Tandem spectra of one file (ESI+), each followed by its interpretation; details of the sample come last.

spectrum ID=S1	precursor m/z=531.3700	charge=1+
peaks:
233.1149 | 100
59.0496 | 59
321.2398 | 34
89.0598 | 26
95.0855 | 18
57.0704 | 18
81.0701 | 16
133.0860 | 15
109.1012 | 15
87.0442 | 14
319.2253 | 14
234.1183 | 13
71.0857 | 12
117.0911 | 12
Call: Low-mass fragments fit 109.1012 C8H13+, 95.0855 C7H11+, 89.0598 C4H9O2+, 87.0442 C4H7O2+, 81.0701 C6H9+, 71.0857 C5H11+, 59.0496 C3H7O+, 57.0704 C4H9+. RT = 294 s

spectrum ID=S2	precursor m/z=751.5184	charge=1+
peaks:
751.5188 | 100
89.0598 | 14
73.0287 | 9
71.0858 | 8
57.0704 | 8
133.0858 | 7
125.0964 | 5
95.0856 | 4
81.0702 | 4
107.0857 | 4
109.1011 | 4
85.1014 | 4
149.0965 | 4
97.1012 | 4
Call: Tentative composition C37H76NaO13+. Another ion of the same compound would help confirm this. (p = 0.71). RT = 284 s.
Peak formulas, by exact mass: 57.0704 C4H9+; 71.0858 C5H11+; 73.0287 C3H5O2+; 81.0702 C6H9+; 85.1014 C6H13+; 89.0598 C4H9O2+; 95.0856 C7H11+; 97.1012 C7H13+; 107.0857 C8H11+; 109.1011 C8H13+; 133.0858 C6H13O3+; 149.0965 C10H13O+; 751.5188 precursor

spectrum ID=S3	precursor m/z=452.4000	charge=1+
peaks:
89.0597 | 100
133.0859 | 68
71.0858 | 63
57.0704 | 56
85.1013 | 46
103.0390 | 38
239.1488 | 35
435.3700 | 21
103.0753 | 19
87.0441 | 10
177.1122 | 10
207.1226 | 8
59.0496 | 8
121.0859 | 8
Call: Low-mass fragments fit 103.0390 C4H7O3+, 89.0597 C4H9O2+, 87.0441 C4H7O2+, 85.1013 C6H13+, 71.0858 C5H11+, 59.0496 C3H7O+, 57.0704 C4H9+. RT = 288 s

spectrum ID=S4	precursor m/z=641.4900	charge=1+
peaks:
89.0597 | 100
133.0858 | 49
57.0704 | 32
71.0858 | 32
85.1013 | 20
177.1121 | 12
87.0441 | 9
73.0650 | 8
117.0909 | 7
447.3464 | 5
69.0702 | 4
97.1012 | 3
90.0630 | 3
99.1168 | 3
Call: Low-mass fragments fit 89.0597 C4H9O2+, 87.0441 C4H7O2+, 85.1013 C6H13+, 71.0858 C5H11+, 57.0704 C4H9+. RT = 285 s

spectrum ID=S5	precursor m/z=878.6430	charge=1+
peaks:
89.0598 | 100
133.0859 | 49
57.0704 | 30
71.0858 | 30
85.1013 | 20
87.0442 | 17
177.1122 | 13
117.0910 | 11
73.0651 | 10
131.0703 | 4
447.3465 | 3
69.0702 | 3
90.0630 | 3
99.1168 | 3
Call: Tentatively CCCCCCCCCCCCCOCCOCCOCCOCCOCCOCCOCCOCCOCCOCCOCCOCCOCCOCCOCCO or a related isomer (C43H88O16, [M+NH4]+). (p = 0.51). RT = 279 s.
Possible structures for C43H88O16 [M+NH4]+ (probability): 0.28 CCCCCCCCCCCCCOCCOCCOCCOCCOCCOCCOCCOCCOCCOCCOCCOCCOCCOCCOCCO; 0.07 CC(C)CCCCCCCCCCOCCOCCOCCOCCOCCOCCOCCOCCOCCOCCOCCOCCOCCOCCOCCO; 0.65 none of these
Peak formulas, by exact mass: 57.0704 C4H9+; 71.0858 C5H11+; 73.0651 C4H9O+; 85.1013 C6H13+; 87.0442 C4H7O2+; 89.0598 C4H9O2+; 117.0910 C6H13O2+; 131.0703 C6H11O3+; 133.0859 C6H13O3+; 177.1122 C8H17O4+

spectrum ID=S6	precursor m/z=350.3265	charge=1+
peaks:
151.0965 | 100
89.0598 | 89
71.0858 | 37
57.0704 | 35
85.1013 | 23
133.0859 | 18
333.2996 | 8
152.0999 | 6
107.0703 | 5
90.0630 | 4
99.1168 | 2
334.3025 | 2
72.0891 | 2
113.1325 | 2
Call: Tentatively 2-[2-(2-tridecoxyethoxy)ethoxy]ethanol, CCCCCCCCCCCCCOCCOCCOCCO or a related isomer (C19H40O4, [M+NH4]+). (p = 0.59). RT = 289 s.
Possible structures for C19H40O4 [M+NH4]+ (probability): 0.59 2-[2-(2-tridecoxyethoxy)ethoxy]ethanol, CCCCCCCCCCCCCOCCOCCOCCO; 0.07 2-[2-[2-(11-methyldodecoxy)ethoxy]ethoxy]ethanol, CC(C)CCCCCCCCCCOCCOCCOCCO; 0.34 none of these
Peak formulas, by exact mass: 57.0704 C4H9+; 71.0858 C5H11+; 85.1013 C6H13+; 107.0703 C4H11O3+; 151.0965 C6H15O4+; 333.2996 C19H41O4+ loss of NH3

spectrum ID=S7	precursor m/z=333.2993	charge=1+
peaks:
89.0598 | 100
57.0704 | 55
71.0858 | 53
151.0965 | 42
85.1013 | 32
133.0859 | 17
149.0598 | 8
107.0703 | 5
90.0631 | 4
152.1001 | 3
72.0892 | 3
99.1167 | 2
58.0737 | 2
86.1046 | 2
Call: Tentatively 2-[2-(2-tridecoxyethoxy)ethoxy]ethanol, CCCCCCCCCCCCCOCCOCCOCCO or a related isomer (C19H40O4, [M+H]+). (p = 0.65). RT = 288 s.
Possible structures for C19H40O4 [M+H]+ (probability): 0.65 2-[2-(2-tridecoxyethoxy)ethoxy]ethanol, CCCCCCCCCCCCCOCCOCCOCCO; 0.04 2-[2-[2-(11-methyldodecoxy)ethoxy]ethoxy]ethanol, CC(C)CCCCCCCCCCOCCOCCOCCO; 0.31 none of these
Peak formulas, by exact mass: 57.0704 C4H9+; 71.0858 C5H11+; 85.1013 C6H13+; 107.0703 C4H11O3+; 151.0965 C6H15O4+

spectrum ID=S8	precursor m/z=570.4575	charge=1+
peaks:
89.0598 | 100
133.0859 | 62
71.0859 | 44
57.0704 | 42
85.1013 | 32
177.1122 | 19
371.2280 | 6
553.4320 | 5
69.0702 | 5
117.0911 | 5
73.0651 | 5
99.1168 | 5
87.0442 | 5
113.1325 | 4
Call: Tentatively CCCCCCCCCCCCCOCCOCCOCCOCCOCCOCCOCCOCCO or a related isomer (C29H60O9, [M+NH4]+). (p = 0.52). RT = 276 s.
Possible structures for C29H60O9 [M+NH4]+ (probability): 0.41 CCCCCCCCCCCCCOCCOCCOCCOCCOCCOCCOCCOCCO; 0.10 CC(C)CCCCCCCCCCOCCOCCOCCOCCOCCOCCOCCOCCO; 0.49 none of these
Peak formulas, by exact mass: 57.0704 C4H9+; 69.0702 C5H9+; 71.0859 C5H11+; 73.0651 C4H9O+; 85.1013 C6H13+; 87.0442 C4H7O2+; 89.0598 C4H9O2+; 99.1168 C7H15+; 113.1325 C8H17+; 117.0911 C6H13O2+; 133.0859 C6H13O3+; 177.1122 C8H17O4+; 371.2280 C16H35O9+; 553.4320 C29H61O9+ loss of NH3

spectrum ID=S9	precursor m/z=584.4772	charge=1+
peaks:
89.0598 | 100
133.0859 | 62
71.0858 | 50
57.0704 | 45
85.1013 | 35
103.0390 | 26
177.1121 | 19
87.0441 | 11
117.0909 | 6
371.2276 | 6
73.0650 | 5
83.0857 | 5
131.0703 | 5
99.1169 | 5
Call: Tentatively CCCCCCCCCCCCCCOCCOCCOCCOCCOCCOCCOCCOCCO or a related isomer (C30H62O9, [M+NH4]+). (p = 0.51). RT = 286 s.
Possible structures for C30H62O9 [M+NH4]+ (probability): 0.51 CCCCCCCCCCCCCCOCCOCCOCCOCCOCCOCCOCCOCCO; 0.49 none of these
Peak formulas, by exact mass: 57.0704 C4H9+; 71.0858 C5H11+; 73.0650 C4H9O+; 83.0857 C6H11+; 85.1013 C6H13+; 87.0441 C4H7O2+; 89.0598 C4H9O2+; 99.1169 C7H15+; 103.0390 C4H7O3+; 117.0909 C6H13O2+; 131.0703 C6H11O3+; 133.0859 C6H13O3+; 177.1121 C8H17O4+; 371.2276 C16H35O9+

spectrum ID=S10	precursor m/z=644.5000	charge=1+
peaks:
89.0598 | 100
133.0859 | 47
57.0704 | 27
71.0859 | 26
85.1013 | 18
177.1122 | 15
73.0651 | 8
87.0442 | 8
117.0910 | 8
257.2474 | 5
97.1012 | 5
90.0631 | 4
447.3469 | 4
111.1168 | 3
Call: Low-mass fragments fit 89.0598 C4H9O2+, 87.0442 C4H7O2+, 85.1013 C6H13+, 71.0859 C5H11+, 57.0704 C4H9+. RT = 275 s

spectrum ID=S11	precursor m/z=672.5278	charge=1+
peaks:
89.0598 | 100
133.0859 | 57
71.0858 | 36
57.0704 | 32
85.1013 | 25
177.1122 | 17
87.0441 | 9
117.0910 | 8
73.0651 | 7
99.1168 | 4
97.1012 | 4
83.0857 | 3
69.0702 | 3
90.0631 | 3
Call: Tentatively CCCCCCCCCCCCCCOCCOCCOCCOCCOCCOCCOCCOCCOCCOCCO or a related isomer (C34H70O11, [M+NH4]+). (p = 0.59). RT = 294 s.
Possible structures for C34H70O11 [M+NH4]+ (probability): 0.59 CCCCCCCCCCCCCCOCCOCCOCCOCCOCCOCCOCCOCCOCCOCCO; 0.41 none of these
Peak formulas, by exact mass: 57.0704 C4H9+; 71.0858 C5H11+; 73.0651 C4H9O+; 85.1013 C6H13+; 87.0441 C4H7O2+; 89.0598 C4H9O2+; 99.1168 C7H15+; 117.0910 C6H13O2+; 133.0859 C6H13O3+; 177.1122 C8H17O4+

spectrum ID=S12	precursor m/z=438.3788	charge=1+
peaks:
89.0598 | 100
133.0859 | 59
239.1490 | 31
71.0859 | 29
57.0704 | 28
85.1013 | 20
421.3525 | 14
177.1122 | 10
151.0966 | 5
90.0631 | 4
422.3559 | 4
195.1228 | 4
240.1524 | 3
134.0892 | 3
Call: Ion C23H52NO6+, likely [M+NH4]+ of C23H48O6; structure open. Likely class: Organooxygen compounds. (p = 0.90). RT = 289 s.
Possible structures for C23H48O6 [M+NH4]+ (probability): 0.30 2-[2-[2-[2-(2-tridecoxyethoxy)ethoxy]ethoxy]ethoxy]ethanol, CCCCCCCCCCCCCOCCOCCOCCOCCOCCO; 0.07 CCCCCCCCCCCC(C)OCCOCCOCCOCCOCCO (in silico); 0.63 none of these
Peak formulas, by exact mass: 57.0704 C4H9+; 71.0859 C5H11+; 85.1013 C6H13+; 151.0966 C6H15O4+; 239.1490 C10H23O6+; 421.3525 C23H49O6+ loss of NH3

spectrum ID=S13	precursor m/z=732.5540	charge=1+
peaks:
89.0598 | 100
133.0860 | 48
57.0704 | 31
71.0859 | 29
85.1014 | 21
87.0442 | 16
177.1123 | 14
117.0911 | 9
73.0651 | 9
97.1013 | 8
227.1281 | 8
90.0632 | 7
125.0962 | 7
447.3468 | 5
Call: Formula candidates: C40H79NO8P+ (score 0.70, explains 94%). If right, neutral C40H78NO8P, [M+H]+. Under C40H79NO8P+: fragment formulas: 227.1281 C12H19O4+, 117.0911 C6H13O2+, 97.1013 C7H13+, 87.0442 C4H7O2+, 85.1014 C6H13+, 73.0651 C4H9O+, 71.0859 C5H11+, 57.0704 C4H9+. RT = 275 s

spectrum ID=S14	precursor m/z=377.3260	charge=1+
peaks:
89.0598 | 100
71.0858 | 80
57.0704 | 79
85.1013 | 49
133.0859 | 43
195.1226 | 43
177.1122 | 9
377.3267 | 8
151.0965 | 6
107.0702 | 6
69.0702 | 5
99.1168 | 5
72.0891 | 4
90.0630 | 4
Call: Tentatively 2-[2-[2-(2-tridecoxyethoxy)ethoxy]ethoxy]ethanol, CCCCCCCCCCCCCOCCOCCOCCOCCO or a related isomer (C21H44O5, [M+H]+). (p = 0.58). RT = 278 s.
Possible structures for C21H44O5 [M+H]+ (probability): 0.58 2-[2-[2-(2-tridecoxyethoxy)ethoxy]ethoxy]ethanol, CCCCCCCCCCCCCOCCOCCOCCOCCO; 0.42 none of these
Peak formulas, by exact mass: 57.0704 C4H9+; 69.0702 C5H9+; 71.0858 C5H11+; 85.1013 C6H13+; 99.1168 C7H15+; 107.0702 C4H11O3+; 151.0965 C6H15O4+; 195.1226 C8H19O5+; 377.3267 precursor

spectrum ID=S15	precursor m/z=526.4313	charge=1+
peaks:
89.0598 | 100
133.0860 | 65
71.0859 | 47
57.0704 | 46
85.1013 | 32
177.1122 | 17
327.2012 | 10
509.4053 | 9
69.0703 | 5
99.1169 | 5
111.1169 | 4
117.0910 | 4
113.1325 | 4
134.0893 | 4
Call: Tentatively CCCCCCCCCCCCCOCCOCCOCCOCCOCCOCCOCCO or a related isomer (C27H56O8, [M+NH4]+). (p = 0.69). RT = 276 s.
Possible structures for C27H56O8 [M+NH4]+ (probability): 0.69 CCCCCCCCCCCCCOCCOCCOCCOCCOCCOCCOCCO; 0.04 CC(C)CCCCCCCCCCOCCOCCOCCOCCOCCOCCOCCO; 0.27 none of these
Peak formulas, by exact mass: 57.0704 C4H9+; 69.0703 C5H9+; 71.0859 C5H11+; 85.1013 C6H13+; 99.1169 C7H15+; 111.1169 C8H15+; 113.1325 C8H17+; 117.0910 C6H13O2+; 327.2012 C14H31O8+; 509.4053 C27H57O8+ loss of NH3

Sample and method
Organism or sample type: Homo sapiens
Mass spectrometer: Q Exactive
Time: day 1
Material: arm skin swab
Extract: ethanol-water (9:1)
Method: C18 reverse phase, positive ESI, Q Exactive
Tags: SEED, untargeted metabolomics, fecal
